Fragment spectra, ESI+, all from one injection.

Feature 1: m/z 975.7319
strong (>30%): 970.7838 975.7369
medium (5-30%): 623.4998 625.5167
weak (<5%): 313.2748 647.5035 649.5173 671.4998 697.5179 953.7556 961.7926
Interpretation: Best ion formula, uncertain: C63H100NaO6+. Elutes at 10.0 min.

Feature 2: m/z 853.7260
strong (>30%): 853.7255 [C55H97O6+ (precursor)]
medium (5-30%): 495.4391 [C31H59O4+] 521.4563 [C33H61O4+] 523.4706 [C33H63O4+] 549.4865 [C35H65O4+] 577.5152 597.4847 [C39H65O4+]
weak (<5%): 259.2054 261.2208 [C18H29O+] 313.2711 551.5004 [C35H67O4+] 571.4706 [C37H63O4+] 573.4882 [C37H65O4+] 575.5014 [C37H67O4+] 599.4985 794.7173 835.7140 [C55H95O5+] 851.0228
Interpretation: Best ion formula, uncertain: C55H97O6+. Elutes at 10.0 min.

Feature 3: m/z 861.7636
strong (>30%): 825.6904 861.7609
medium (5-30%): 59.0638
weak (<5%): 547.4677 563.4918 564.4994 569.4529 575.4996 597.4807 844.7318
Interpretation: Best ion formula, uncertain: C53H101N2O6+. Another ion of the same compound would help confirm this. Elutes at 10.1 min.

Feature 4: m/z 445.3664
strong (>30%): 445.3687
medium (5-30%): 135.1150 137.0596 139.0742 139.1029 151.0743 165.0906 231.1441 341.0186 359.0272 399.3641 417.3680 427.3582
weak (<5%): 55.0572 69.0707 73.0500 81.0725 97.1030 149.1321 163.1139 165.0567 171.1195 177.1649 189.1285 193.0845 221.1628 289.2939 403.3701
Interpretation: Best ion formula, uncertain: C29H49O3+. Elutes at 10.1 min.

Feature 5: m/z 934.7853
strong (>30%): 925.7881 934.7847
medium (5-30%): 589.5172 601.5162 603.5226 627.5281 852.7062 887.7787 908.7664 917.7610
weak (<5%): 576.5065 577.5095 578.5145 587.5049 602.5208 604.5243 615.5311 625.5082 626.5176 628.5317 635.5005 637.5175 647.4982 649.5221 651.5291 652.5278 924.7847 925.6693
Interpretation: Ion formula C60H104NO6+; adduct and structure open. Elutes at 10.1 min.

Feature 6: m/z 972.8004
strong (>30%): 601.5181 [C39H69O4+] 649.5167 [C43H69O4+] 651.5339 [C43H71O4+] 948.8007 972.8002 [C63H106NO6+ (precursor)]
medium (5-30%): 599.4993 625.5182 [C41H69O4+] 627.5319 [C41H71O4+] 931.7730 [C61H103O6+] 955.7747 [C63H103O6+]
weak (<5%): 263.2364 265.2522 313.2522 [C22H33O+] 315.2667 337.2732 339.2896 [C21H39O3+] 575.4949 603.5231 623.5008 [C41H67O4+] 653.5442 673.5200 699.5351 [C47H71O4+] 913.7565
Interpretation: Ion formula C63H106NO6+; adduct and structure open. Elutes at 10.2 min.

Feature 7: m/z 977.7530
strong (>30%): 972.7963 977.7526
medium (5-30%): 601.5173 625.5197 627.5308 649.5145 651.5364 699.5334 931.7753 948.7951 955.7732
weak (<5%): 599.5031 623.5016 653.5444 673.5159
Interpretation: Best ion formula, uncertain: C63H102NaO6+. Some main peaks are unassigned, so the spectrum may be mixed. Elutes at 10.2 min.

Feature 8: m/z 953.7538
strong (>30%): 953.7517 [C61H102NaO6+ (precursor)]
medium (5-30%): 599.5009 601.5162
weak (<5%): 245.2270 263.2376 [C18H31O+] 265.2530 319.2637 337.2728 339.2892 575.5002 603.5298 [C37H72NaO4+] 671.4973 673.5154 696.5061 881.7592 950.7373
Interpretation: Ion C61H102NaO6+, likely [M+Na]+ of C61H102O6; structure open. Elutes at 10.2 min.

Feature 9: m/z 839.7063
strong (>30%): 537.4873 561.4866 575.5016 839.7081 [C52H96NaO6+ (precursor)]
medium (5-30%): 535.4692 547.4688 [C33H64NaO4+] 563.5034 577.5143 [C35H70NaO4+] 589.5197 834.7499
weak (<5%): 239.2375 263.2374 313.2738 549.4873 551.5088 583.4706
Interpretation: Best ion formula, uncertain: C52H96NaO6+. Elutes at 10.2 min.

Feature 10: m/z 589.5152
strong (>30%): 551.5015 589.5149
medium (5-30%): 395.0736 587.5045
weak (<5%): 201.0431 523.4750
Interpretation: Tentative formulas, best first: C38H69O4+ (78% of fragment height). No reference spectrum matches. Elutes at 10.3 min.

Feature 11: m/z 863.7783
strong (>30%): 549.4869 551.5012 [C35H67O4+] 575.5018
medium (5-30%): 577.5172 603.5341 863.7712
weak (<5%): 239.2377 [C16H31O+] 263.2363 313.2747 547.4723
Interpretation: Best ion formula, uncertain: C53H103N2O6+. Another ion of the same compound would help confirm this. Elutes at 10.3 min.

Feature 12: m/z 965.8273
strong (>30%): 603.5333 948.7994 [C61H106NO6+] 965.8241 [C61H109N2O6+ (precursor)]
medium (5-30%): 627.5314 647.5027 [C38H67N2O6+] 649.5153 651.5334 880.7396 [C56H98NO6+] 929.7546 931.7761 936.7979 [C60H106NO6+]
weak (<5%): 59.0636 341.3006
Interpretation: Best ion formula, uncertain: C61H109N2O6+. Elutes at 10.3 min.

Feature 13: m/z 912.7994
strong (>30%): 889.7927 912.8011 [C58H106NO6+ (precursor)]
medium (5-30%): 575.5004 [C37H67O4+] 577.5161 [C37H69O4+] 599.5025 [C39H67O4+] 601.5192 [C39H69O4+] 613.5161 [C40H69O4+] 615.5335 [C40H71O4+] 895.7718 [C58H103O6+]
weak (<5%): 563.5045 565.5152 589.5169 591.5334 603.5331 [C39H71O4+] 607.5223 617.5557 625.5196 639.5306 894.8588
Interpretation: Ion formula C58H106NO6+; adduct and structure open. Class: Glycerolipids. Elutes at 10.4 min.

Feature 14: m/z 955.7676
strong (>30%): 950.8192 955.7681 [C61H104NaO6+ (precursor)]
medium (5-30%): 601.5193 603.5331 629.5485 649.5164 651.5336 653.5491 933.7889
weak (<5%): 313.2516 339.2878 575.4991 [C35H68NaO4+] 577.5195 623.5021 625.5175 677.5516 915.7905
Interpretation: Best ion formula, uncertain: C61H104NaO6+. Elutes at 10.4 min.

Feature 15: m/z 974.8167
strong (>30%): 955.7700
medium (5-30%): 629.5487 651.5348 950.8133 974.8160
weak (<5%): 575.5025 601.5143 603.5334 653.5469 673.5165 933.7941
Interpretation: Best ion formula, uncertain: C63H108NO6+. Some main peaks are unassigned, so the spectrum may be mixed. Elutes at 10.4 min.

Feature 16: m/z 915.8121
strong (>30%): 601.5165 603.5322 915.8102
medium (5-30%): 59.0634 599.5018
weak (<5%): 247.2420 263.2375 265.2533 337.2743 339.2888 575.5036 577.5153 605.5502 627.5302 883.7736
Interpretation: Best ion formula, uncertain: C58H108NO6+. Elutes at 10.4 min.

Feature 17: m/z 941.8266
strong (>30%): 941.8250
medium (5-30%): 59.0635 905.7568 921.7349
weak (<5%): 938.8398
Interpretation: Best ion formula, uncertain: C59H109N2O6+. Another ion of the same compound would help confirm this. Elutes at 10.5 min.

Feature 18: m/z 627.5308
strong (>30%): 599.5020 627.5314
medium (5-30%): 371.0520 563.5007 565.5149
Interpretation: Mass differences fit C2H4 to 599.5020. Tentative formulas, best first: C39H72NaO4+ (86% of fragment height). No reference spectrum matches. Elutes at 10.5 min.

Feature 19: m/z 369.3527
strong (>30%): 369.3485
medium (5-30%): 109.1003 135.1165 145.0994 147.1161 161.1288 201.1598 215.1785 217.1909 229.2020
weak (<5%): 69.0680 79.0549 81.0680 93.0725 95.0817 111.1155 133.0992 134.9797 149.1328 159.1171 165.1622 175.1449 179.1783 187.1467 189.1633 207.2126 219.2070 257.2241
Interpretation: Low-mass fragments fit 159.1171 C12H15+, 149.1328 C11H17+, 135.1165 C10H15+, 79.0549 C6H7+. Formula: undetermined. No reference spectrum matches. Elutes at 10.5 min.

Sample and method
Organism: Rattus norvegicus
Preparation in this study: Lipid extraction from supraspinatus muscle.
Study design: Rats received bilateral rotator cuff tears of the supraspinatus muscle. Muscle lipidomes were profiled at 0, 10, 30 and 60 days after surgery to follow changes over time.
Health: rotator cuff tear
Material: supraspinatus muscle
Time: 60 days after surgery
Setting: left shoulder
Data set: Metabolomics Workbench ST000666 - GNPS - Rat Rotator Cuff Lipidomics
